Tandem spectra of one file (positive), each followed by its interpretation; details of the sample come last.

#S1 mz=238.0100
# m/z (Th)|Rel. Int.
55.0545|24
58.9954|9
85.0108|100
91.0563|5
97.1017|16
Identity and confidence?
Fragments with one fitting formula: 55.0545 C4H7+. It comes off at 24.3 min.

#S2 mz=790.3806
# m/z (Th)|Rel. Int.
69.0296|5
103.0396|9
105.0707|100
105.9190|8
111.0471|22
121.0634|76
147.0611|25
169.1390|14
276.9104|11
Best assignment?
Likely formula C22H26O6 ([2M+NH4]+, ion C44H56NO12+). Another ion of the same compound would help confirm this. It comes off at 24.1 min.
Assigned peaks: 103.0396 = C4H7O3+; 105.0707 = C8H9+; 121.0634 = C8H9O+

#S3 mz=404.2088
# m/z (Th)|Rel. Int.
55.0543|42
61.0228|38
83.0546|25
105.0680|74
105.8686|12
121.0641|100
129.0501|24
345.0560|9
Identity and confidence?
Tentative composition C22H30NO6+. Another ion of the same compound would help confirm this. It comes off at 24.0 min.
Assigned peaks: 55.0543 = C4H7+; 105.0680 = C8H9+; 121.0641 = C8H9O+

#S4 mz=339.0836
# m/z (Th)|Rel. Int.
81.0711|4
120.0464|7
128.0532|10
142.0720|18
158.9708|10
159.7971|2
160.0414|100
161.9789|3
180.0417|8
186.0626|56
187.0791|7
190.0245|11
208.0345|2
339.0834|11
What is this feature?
[M+H]+ of C15H18N2O3S2; probably Pyochelin Methyl Ester, COC(=O)C1CSC(C2CSC(c3ccccc3O)=N2)N1C or a near isomer. It comes off at 24.4 min.
Candidates for C15H18N2O3S2 [M+H]+, with the chance of each: Pyochelin Methyl Ester, COC(=O)C1CSC(C2CSC(c3ccccc3O)=N2)N1C, p=0.14; Thiazostatin B, CN1C(C2CSC(c3ccccc3O)=N2)SCC1(C)C(=O)O, p=0.14; not listed, p=0.72
Assigned peaks: 81.0711 = C6H9+; 120.0464 = C4H10NOS+; 128.0532 = C6H10NS+; 160.0414 = C6H10NO2S+ loss of C9H9NOS; 187.0791 = C9H15O2S+ loss of C6H4N2OS; 339.0834 = C15H19N2O3S2+ (precursor)

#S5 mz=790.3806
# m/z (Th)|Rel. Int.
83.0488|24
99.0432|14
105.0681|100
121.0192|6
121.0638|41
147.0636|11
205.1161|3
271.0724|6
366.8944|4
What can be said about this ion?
Likely formula C22H26O6 ([2M+NH4]+, ion C44H56NO12+). Another ion of the same compound would help confirm this. It comes off at 24.3 min.
Assigned peaks: 83.0488 = C5H7O+; 99.0432 = C5H7O2+; 105.0681 = C8H9+; 121.0638 = C8H9O+; 147.0636 = C6H11O4+; 271.0724 = C19H11O2+

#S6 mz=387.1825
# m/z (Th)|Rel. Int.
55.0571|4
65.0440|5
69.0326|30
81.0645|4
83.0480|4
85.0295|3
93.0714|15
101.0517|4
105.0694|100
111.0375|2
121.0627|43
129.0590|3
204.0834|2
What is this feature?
Likely formula C22H26O6 ([M+H]+, ion C22H27O6+). It comes off at 24.3 min.
Candidates for C22H26O6 [M+H]+, with the chance of each: Cc1ccc(C2OC3COC(c4ccc(C)cc4)OC3C(C(O)CO)O2)cc1, p=0.34; Cc1ccccc1C1(C)OC2COC(c3ccccc3)OC2C(C(O)CO)O1, p=0.11; Cc1ccc(C2OCC(C(O)C(O)C3COC(c4ccc(C)cc4)O3)O2)cc1, p=0.06; CC1(c2ccccc2)OC2COC(C)(c3ccccc3)OC2C(C(O)CO)O1, p=0.05; Cc1ccc(C2OCC(C3OC(c4ccc(C)cc4)OC3C(O)CO)O2)cc1, p=0.04; not listed, p=0.40
Assigned peaks: 69.0326 = C4H5O+; 83.0480 = C5H7O+; 93.0714 = C7H9+; 105.0694 = C8H9+

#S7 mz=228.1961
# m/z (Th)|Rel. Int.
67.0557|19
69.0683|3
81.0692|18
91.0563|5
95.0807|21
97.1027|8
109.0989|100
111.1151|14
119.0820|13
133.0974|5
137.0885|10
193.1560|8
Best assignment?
Composition C13H26NO2+; not identified further. This scan alone may not settle the call. Some main peaks are unassigned, so the spectrum may be mixed. It comes off at 24.2 min.

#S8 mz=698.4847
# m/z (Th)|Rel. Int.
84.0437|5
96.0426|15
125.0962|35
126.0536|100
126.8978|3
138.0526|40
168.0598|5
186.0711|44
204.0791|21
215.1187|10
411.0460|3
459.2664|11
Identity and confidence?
Tentative composition C38H68NO10+. It comes off at 24.0 min.
Assigned peaks: 84.0437 = C4H6NO+; 96.0426 = C5H6NO+; 125.0962 = C8H13O+; 126.0536 = C6H8NO2+; 204.0791 = C15H10N+

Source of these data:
Organism: Streptomyces sp.
MS platform: 6530A Q-TOF LC/MS
Study design: Extracts of environmental Streptomyces and Nocardia actinobacterial isolates from Mexico were profiled by LC-MS/MS for natural products discovery. The design is a survey of isolates without treatment groups.
Latitude and longitude as deposited: 18.06 N, 89.48 W
Dataset: Mexican Actinobacterial Isolates
Tags: Streptomyces, Nocardia, Natural products
MassIVE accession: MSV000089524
